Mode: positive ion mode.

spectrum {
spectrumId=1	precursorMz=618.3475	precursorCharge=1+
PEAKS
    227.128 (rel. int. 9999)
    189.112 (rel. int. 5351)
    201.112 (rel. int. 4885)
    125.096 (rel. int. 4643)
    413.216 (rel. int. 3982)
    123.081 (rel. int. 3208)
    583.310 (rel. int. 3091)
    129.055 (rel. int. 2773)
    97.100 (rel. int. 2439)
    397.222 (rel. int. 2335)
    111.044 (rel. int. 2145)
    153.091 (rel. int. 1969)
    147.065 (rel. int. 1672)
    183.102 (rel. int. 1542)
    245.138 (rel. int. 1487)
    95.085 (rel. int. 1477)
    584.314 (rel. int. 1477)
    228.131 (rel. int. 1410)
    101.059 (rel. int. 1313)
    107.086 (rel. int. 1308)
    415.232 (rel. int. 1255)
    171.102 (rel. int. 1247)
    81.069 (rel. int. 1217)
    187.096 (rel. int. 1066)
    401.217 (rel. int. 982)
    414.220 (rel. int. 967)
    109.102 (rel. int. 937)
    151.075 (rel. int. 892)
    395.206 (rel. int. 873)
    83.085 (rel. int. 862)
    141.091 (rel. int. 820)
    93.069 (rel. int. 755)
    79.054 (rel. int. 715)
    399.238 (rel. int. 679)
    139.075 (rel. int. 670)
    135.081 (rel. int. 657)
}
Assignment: Neutral losses: H2O + NH3 to 583.310. Fragments with one fitting formula: 111.044 C6H7O2+, 109.102 C8H13+, 107.086 C8H11+, 93.069 C7H9+, 83.085 C6H11+, 81.069 C6H9+, 79.054 C6H7+. Tentative formulas, best first: C30H52NO12+ 0.48. Observed at 290 s.

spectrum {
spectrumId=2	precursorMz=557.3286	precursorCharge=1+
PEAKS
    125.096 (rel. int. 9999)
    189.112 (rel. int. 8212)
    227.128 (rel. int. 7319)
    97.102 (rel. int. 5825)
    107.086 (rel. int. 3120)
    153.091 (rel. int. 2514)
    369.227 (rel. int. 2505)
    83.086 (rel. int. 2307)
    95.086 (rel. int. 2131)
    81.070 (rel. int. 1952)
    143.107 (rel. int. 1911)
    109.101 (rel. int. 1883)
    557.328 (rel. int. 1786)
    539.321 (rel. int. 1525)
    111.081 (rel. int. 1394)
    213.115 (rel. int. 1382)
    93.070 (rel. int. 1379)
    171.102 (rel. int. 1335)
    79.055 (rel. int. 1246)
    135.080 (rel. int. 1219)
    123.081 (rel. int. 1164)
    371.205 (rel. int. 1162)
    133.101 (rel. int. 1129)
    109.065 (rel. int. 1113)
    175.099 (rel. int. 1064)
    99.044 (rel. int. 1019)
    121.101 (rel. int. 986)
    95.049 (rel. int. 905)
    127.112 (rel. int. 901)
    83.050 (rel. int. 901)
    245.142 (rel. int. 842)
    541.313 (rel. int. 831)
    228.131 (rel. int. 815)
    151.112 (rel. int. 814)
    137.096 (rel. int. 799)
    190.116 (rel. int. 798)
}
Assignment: Neutral losses: H2O to 539.321. Fragments with one fitting formula: 171.102 C9H15O3+, 133.101 C10H13+, 121.101 C9H13+, 111.081 C7H11O+, 109.101 C8H13+, 109.065 C7H9O+, 107.086 C8H11+, 99.044 C5H7O2+, 97.102 C7H13+, 95.086 C7H11+, 95.049 C6H7O+, 93.070 C7H9+, 83.086 C6H11+, 83.050 C5H7O+, 81.070 C6H9+, 79.055 C6H7+. Tentative formulas, best first: C29H49O10+ 0.40. Observed at 290 s.

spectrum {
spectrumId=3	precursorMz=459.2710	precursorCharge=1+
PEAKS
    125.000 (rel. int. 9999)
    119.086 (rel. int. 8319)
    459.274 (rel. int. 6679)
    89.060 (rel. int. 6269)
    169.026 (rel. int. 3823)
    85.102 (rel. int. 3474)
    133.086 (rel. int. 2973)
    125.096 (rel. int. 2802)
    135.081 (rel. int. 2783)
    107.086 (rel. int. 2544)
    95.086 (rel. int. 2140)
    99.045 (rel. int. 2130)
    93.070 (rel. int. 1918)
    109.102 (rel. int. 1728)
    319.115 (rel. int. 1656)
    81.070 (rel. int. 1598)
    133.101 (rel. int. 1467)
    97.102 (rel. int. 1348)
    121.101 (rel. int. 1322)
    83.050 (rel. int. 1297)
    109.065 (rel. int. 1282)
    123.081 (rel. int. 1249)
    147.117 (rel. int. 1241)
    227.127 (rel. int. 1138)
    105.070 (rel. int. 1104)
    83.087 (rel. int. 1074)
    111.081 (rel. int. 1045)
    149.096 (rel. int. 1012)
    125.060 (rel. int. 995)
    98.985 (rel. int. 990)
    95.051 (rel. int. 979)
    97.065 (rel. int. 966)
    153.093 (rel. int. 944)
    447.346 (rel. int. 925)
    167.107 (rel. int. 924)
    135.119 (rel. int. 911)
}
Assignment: Likely formula C20H43O9P ([M+H]+, ion C20H44O9P+). A better scan would help confirm this. Observed at 290 s.
Candidates for C20H43O9P [M+H]+, with the chance of each: CCCCCCCCCCOCCOCCOCCOCCOCCOP(=O)(O)O, p=0.47; none of these, p=0.53
Fragment ions: 459.274 = precursor; 319.115 = C10H24O9P+; 227.127 = C12H19O4+; 169.026 = C4H10O5P+; 167.107 = C10H15O2+; 149.096 = C10H13O+; 147.117 = C11H15+; 133.101 = C10H13+; 133.086 = C6H13O3+; 125.060 = C7H9O2+; 125.000 = C2H6O4P+; 121.101 = C9H13+; 119.086 = C9H11+; 111.081 = C7H11O+; 109.102 = C8H13+; 109.065 = C7H9O+; 107.086 = C8H11+; 105.070 = C8H9+; 99.045 = C5H7O2+; 98.985 = H4O4P+; 97.102 = C7H13+; 97.065 = C6H9O+; 95.086 = C7H11+; 93.070 = C7H9+; 89.060 = C4H9O2+; 85.102 = C6H13+; 83.050 = C5H7O+; 81.070 = C6H9+

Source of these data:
Listed for the study as a whole: Homo sapiens, environmental samples
Acquired on: Orbitrap (Q-Exactive)
Preparation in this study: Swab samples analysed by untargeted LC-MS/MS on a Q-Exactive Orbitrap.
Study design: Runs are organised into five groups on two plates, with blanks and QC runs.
Material: swab
MassIVE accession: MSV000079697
